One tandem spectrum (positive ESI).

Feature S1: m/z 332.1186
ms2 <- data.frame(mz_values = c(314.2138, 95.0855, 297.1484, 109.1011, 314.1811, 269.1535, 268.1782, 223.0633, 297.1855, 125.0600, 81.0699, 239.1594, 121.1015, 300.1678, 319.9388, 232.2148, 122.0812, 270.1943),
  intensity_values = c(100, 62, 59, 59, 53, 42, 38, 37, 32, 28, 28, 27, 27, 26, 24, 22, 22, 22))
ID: Small ions: 125.0600 C7H9O2+, 122.0812 C4H12NO3+, 121.1015 C9H13+, 109.1011 C8H13+, 95.0855 C7H11+, 81.0699 C6H9+. Formula: undetermined. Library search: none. Eluted at 18.6 min.

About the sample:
MS platform: Q Exactive HF
Study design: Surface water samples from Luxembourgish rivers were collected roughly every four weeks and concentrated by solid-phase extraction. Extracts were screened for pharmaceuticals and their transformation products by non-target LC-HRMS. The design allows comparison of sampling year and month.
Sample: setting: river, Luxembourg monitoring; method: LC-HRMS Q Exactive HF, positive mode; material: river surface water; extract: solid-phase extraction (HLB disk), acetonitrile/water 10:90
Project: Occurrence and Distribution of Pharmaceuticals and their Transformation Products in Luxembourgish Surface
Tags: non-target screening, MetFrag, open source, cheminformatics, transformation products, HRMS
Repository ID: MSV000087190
